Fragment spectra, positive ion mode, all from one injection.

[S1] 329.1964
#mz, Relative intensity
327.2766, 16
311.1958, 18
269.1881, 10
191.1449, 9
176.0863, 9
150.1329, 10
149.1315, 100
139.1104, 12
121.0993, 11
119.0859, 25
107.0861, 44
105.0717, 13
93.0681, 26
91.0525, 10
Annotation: Composition C17H29O6+; not identified further. A better scan would help confirm this. Retention time: 313 s.

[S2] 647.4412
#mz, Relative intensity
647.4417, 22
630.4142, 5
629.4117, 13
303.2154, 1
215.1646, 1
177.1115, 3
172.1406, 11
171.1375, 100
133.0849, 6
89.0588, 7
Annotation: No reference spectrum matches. Formula candidates: C40H59N2O5+, score 0.38. Fragments with one fitting formula: 89.0588 C4H9O2+. Retention time: 300 s.

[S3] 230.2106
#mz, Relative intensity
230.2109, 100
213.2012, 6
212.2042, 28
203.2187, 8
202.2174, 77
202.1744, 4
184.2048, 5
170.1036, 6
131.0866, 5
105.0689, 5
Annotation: Composition C13H28NO2+; not identified further. A better scan would help confirm this. Retention time: 311 s.

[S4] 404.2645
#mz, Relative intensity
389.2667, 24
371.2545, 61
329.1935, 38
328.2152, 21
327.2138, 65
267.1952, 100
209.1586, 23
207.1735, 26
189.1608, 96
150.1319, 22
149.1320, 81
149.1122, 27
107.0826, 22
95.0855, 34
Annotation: C20H38NO7+; most likely C20H34O7 as [M+NH4]+. No structure assigned. A better scan would help confirm this. Retention time: 310 s.
Peak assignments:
329.1935 C17H29O6+ loss of C3H9NO
327.2138 C18H31O5+ loss of C2H7NO2
267.1952 C16H27O3+
207.1735 C14H23O+
149.1320 C11H17+
95.0855 C7H11+

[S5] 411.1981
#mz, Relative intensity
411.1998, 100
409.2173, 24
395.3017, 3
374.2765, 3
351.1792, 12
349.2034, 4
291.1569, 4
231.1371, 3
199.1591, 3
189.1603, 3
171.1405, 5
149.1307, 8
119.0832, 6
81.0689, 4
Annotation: Tentative composition C19H32NaO8+. Retention time: 309 s.

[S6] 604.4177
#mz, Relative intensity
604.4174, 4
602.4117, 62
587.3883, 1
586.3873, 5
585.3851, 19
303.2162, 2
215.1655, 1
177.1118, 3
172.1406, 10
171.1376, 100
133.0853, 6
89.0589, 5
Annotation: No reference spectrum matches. No formula scored well. Fragments with one fitting formula: 171.1376 C10H19O2+, 89.0589 C4H9O2+. Retention time: 300 s.

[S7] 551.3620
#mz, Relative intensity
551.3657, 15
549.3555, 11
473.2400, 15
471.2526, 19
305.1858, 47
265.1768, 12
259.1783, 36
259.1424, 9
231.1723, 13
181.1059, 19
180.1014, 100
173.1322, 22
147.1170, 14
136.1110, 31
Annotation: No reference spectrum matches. No formula scored well. Fragments with one fitting formula: 173.1322 C13H17+, 147.1170 C11H15+, 136.1110 C9H14N+. Retention time: 312 s.

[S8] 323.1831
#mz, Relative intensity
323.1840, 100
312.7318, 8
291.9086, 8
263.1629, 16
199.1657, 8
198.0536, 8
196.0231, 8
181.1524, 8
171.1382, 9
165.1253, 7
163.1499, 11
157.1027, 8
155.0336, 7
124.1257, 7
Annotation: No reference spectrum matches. No formula scored well. Fragments with one fitting formula: 171.1382 C10H19O2+. Retention time: 312 s.

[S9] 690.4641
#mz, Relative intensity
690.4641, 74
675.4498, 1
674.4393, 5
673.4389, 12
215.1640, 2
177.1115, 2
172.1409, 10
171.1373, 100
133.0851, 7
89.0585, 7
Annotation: [M+NH4]+ of C32H64O14, probably CCCCCCCC(=O)OCCOCCOCCOCCOCCOCCOCCOCCOCCOCCOCCOCCO. Class: Fatty Acyls. Retention time: 299 s.
Peak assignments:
690.4641 C32H68NO14+ precursor
171.1373 C10H19O2+ (piece *CCOC(=O)CCCCCCC)
133.0851 C6H13O3+ (piece *CCOCCOCCO)
89.0585 C4H9O2+ (piece *CCOCCO)
Candidates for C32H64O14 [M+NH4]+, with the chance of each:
CCCCCCCC(=O)OCCOCCOCCOCCOCCOCCOCCOCCOCCOCCOCCOCCO: 78%
not listed: 22%

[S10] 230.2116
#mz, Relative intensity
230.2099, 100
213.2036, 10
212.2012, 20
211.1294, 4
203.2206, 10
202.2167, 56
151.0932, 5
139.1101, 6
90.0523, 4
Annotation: C13H28NO2+; most likely C13H27NO2 as [M+H]+. No structure assigned. A better scan would help confirm this. Retention time: 309 s.
Peak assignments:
230.2099 C13H28NO2+ precursor
212.2012 C13H26NO+ loss of H2O
202.2167 C12H28NO+ loss of CO

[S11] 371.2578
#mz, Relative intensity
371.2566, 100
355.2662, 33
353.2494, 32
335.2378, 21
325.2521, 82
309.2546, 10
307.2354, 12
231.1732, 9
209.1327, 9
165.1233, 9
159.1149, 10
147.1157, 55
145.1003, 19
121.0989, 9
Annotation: [M+H-H2O]+ of C24H36O4; a weak lead is 3,12-Diketocholanic acid, CC(CCC(=O)O)C1CCC2C3CCC4CC(=O)CCC4(C)C3CC(=O)C12C or something close to it. Class: Steroids and steroid derivatives. Retention time: 308 s.
Peak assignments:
371.2566 C24H35O3+ precursor
325.2521 C23H33O+ loss of CH2O2
309.2546 C23H33+ loss of CH2O3
231.1732 C16H23O+
209.1327 C16H17+
147.1157 C11H15+
145.1003 C11H13+
Candidates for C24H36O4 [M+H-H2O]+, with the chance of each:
3,12-Diketocholanic acid, CC(CCC(=O)O)C1CCC2C3CCC4CC(=O)CCC4(C)C3CC(=O)C12C: 39%
3,6-Diketocholanic acid, CC(CCC(=O)O)C1CCC2C3CC(=O)C4CC(=O)CCC4(C)C3CCC12C: 3%
not listed: 58%

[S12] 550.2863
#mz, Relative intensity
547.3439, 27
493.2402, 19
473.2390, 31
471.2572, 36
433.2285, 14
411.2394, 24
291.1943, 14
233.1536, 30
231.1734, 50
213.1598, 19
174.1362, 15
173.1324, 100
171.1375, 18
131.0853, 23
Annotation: Tentative composition C25H44NO12+. A better scan would help confirm this. Retention time: 307 s.
Peak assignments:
473.2390 C23H37O10+ loss of C2H7NO2
471.2572 C24H39O9+ loss of CH5NO3
291.1943 C18H27O3+
233.1536 C15H21O2+
231.1734 C16H23O+
173.1324 C13H17+
171.1375 C10H19O2+
131.0853 C10H11+

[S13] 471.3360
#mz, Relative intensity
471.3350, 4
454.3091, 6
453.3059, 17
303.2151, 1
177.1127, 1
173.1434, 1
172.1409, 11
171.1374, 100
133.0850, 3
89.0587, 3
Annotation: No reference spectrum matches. Formula candidates: C24H47N4O3S+, score 0.25. Retention time: 295 s.

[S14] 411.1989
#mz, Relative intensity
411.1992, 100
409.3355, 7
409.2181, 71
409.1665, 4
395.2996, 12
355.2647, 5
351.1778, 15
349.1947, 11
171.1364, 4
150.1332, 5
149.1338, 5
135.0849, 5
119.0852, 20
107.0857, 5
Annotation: Tentative composition C19H32NaO8+. Retention time: 310 s.

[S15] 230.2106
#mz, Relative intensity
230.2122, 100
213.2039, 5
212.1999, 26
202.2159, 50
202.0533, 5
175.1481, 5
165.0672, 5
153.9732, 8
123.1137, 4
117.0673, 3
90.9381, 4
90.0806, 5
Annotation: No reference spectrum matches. Formula candidates: C13H28NO2+, score 0.74. If right, neutral C13H27NO2, [M+H]+. Under C13H28NO2+: fragments: 212.1999 C13H26NO+, 202.2159 C12H28NO+. Mass differences fit H2O to 212.1999, CO to 202.2159. Retention time: 311 s.

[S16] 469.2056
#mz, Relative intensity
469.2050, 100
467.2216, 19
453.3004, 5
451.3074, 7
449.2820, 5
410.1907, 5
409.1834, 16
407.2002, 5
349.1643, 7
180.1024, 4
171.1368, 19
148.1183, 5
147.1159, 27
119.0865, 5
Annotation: Tentative composition C21H34NaO10+. A better scan would help confirm this. Retention time: 292 s.
Peak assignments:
469.2050 C21H34NaO10+ precursor
407.2002 C20H32NaO7+ loss of CH2O3
349.1643 C19H25O6+
171.1368 C10H19O2+
147.1159 C11H15+

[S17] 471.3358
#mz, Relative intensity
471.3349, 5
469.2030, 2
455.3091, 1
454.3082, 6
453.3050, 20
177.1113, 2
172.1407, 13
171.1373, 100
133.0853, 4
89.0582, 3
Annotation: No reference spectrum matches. Formula candidates: C24H47N4O3S+, score 0.16. Retention time: 294 s.

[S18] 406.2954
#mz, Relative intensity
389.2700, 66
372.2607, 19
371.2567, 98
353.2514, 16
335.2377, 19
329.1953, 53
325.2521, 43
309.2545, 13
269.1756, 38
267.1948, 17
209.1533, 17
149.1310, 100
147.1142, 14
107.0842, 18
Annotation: C24H40NO4+; most likely C24H36O4 as [M+NH4]+. No structure assigned. A better scan would help confirm this. Retention time: 309 s.
Peak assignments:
371.2567 C24H35O3+ loss of H2O + NH3
325.2521 C23H33O+ loss of CH7NO3
309.2545 C23H33+ loss of CH7NO4
267.1948 C16H27O3+
209.1533 C13H21O2+
149.1310 C11H17+
107.0842 C8H11+
Candidates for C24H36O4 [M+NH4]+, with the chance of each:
3,12-Diketocholanic acid, CC(CCC(=O)O)C1CCC2C3CCC4CC(=O)CCC4(C)C3CC(=O)C12C: 20%
3,7-Diketocholanic acid, CC(CCC(=O)O)C1CCC2C3C(=O)CC4CC(=O)CCC4(C)C3CCC12C: 7%
3,6-Diketocholanic acid, CC(CCC(=O)O)C1CCC2C3CC(=O)C4CC(=O)CCC4(C)C3CCC12C: 4%
3,11-Dioxo-5beta-cholan-24-oic Acid, CC(CCC(=O)O)C1CCC2C3CCC4CC(=O)CCC4(C)C3C(=O)CC12C: 3%
not listed: 66%

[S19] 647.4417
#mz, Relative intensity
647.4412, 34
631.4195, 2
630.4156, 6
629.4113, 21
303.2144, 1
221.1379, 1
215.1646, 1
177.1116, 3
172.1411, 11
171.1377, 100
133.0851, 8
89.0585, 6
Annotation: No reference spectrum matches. Formula candidates: C40H59N2O5+, score 0.29. Fragments with one fitting formula: 171.1377 C10H19O2+, 89.0585 C4H9O2+. Retention time: 299 s.

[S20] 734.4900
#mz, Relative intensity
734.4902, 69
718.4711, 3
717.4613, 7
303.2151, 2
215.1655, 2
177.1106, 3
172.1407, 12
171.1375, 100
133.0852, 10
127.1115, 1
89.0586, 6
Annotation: [M+NH4]+ of C34H68O15, probably CCCCCCCC(=O)OCCOCCOCCOCCOCCOCCOCCOCCOCCOCCOCCOCCOCCO. Class: Fatty Acyls. Retention time: 300 s.
Peak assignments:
734.4902 C34H72NO15+ precursor
717.4613 C34H69O15+ loss of NH3
171.1375 C10H19O2+ (piece *CCOC(=O)CCCCCCC)
133.0852 C6H13O3+ (piece *CCOCCOCCO)
89.0586 C4H9O2+ (piece *CCOCCO)
Candidates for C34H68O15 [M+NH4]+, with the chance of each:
CCCCCCCC(=O)OCCOCCOCCOCCOCCOCCOCCOCCOCCOCCOCCOCCOCCO: 74%
CCCCC(CC)C(=O)OCCOCCOCCOCCOCCOCCOCCOCCOCCOCCOCCOCCOCCO: 4%
not listed: 22%

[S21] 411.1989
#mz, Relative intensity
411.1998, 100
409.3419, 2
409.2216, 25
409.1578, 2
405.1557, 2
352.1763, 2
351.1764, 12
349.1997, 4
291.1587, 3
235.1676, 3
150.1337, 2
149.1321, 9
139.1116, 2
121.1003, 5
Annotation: Composition C19H32NaO8+; not identified further. A better scan would help confirm this. Retention time: 313 s.
Peak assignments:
411.1998 C19H32NaO8+ precursor
351.1764 C17H28NaO6+ loss of C2H4O2
291.1587 C17H23O4+
235.1676 C15H23O2+
149.1321 C11H17+
139.1116 C9H15O+
121.1003 C9H13+

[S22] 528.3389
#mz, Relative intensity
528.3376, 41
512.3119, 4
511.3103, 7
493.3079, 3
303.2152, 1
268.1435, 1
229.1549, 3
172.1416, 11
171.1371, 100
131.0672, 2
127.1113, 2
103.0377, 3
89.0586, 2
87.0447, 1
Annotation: Tentatively CCCCCCCC(=O)OCCOCCOCCOCCOCCOCCOCCOCC(=O)O (C24H46O11, [M+NH4]+). Class: Carboxylic acids and derivatives. Retention time: 299 s.
Peak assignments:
528.3376 C24H50NO11+ precursor
511.3103 C24H47O11+ loss of NH3
171.1371 C10H19O2+
Candidates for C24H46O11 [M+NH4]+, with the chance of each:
CCCCCCCC(=O)OCCOCCOCCOCCOCCOCCOCCOCC(=O)O: 62%
CCCCC(CC)C(=O)OCCOCCOCCOCCOCCOCCOCCOCC(=O)O: 6%
not listed: 32%

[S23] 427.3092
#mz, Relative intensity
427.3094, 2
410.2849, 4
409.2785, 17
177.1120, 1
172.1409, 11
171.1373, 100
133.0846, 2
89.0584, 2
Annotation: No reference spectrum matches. Formula candidates: C22H43N4O2S+, score 0.22; C25H39N4O2+, score 0.14. Retention time: 294 s.

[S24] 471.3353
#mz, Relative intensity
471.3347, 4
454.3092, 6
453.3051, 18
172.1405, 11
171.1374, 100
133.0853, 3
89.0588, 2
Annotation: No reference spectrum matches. Formula candidates: C24H47N4O3S+, score 0.12. Retention time: 296 s.

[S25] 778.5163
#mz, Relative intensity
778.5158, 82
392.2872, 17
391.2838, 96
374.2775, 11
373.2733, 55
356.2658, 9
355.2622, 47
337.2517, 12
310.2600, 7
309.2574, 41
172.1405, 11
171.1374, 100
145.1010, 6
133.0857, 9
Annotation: Tentatively CCCCCCCC(=O)OCCOCCOCCOCCOCCOCCOCCOCCOCCOCCOCCOCCOCCOCCO (C36H72O16, [M+NH4]+). Class: Fatty Acyls. Retention time: 302 s.
Peak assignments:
778.5158 C36H76NO16+ precursor
391.2838 C24H39O4+
373.2733 C24H37O3+
355.2622 C24H35O2+
337.2517 C24H33O+
309.2574 C23H33+
171.1374 C10H19O2+
145.1010 C11H13+
133.0857 C6H13O3+
Candidates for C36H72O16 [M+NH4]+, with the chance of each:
CCCCCCCC(=O)OCCOCCOCCOCCOCCOCCOCCOCCOCCOCCOCCOCCOCCOCCO: 68%
CCCCC(CC)C(=O)OCCOCCOCCOCCOCCOCCOCCOCCOCCOCCOCCOCCOCCOCCO: 4%
not listed: 28%

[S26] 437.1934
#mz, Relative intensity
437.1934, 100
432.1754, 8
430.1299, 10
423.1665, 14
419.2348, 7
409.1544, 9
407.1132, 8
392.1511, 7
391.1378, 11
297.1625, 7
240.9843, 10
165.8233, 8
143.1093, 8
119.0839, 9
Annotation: Tentative composition C24H30NaO6+. A better scan would help confirm this. Retention time: 311 s.

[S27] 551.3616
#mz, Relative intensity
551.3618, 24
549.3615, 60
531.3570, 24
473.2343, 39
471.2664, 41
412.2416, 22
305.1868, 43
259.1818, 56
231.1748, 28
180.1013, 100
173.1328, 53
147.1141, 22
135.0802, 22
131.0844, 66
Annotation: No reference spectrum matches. No formula scored well. Fragments with one fitting formula: 173.1328 C13H17+, 135.0802 C9H11O+, 131.0844 C10H11+. Retention time: 314 s.

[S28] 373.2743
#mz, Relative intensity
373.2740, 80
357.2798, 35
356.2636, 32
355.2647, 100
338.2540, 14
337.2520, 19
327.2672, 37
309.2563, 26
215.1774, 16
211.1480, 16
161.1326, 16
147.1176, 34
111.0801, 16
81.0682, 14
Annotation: Composition C24H37O3+; not identified further. A better scan would help confirm this. Retention time: 293 s.

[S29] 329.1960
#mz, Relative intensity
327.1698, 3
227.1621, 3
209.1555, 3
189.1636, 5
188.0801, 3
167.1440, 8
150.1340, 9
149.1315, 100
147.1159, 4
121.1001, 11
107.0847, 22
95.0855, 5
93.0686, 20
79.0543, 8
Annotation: C17H29O6+; most likely C17H28O6 as [M+H]+. No structure assigned. Class: Carboxylic acids and derivatives. Retention time: 314 s.
Peak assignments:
189.1636 C14H21+
149.1315 C11H17+
147.1159 C11H15+
121.1001 C9H13+
107.0847 C8H11+
95.0855 C7H11+
93.0686 C7H9+
79.0543 C6H7+

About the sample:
Organism: Homo sapiens
Acquired on: maXis
Study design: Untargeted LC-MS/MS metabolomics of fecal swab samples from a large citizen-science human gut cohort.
Clinical group: healthy
Extract: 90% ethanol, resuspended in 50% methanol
Material: feces
Data set: AmericanGut3K dataset
MassIVE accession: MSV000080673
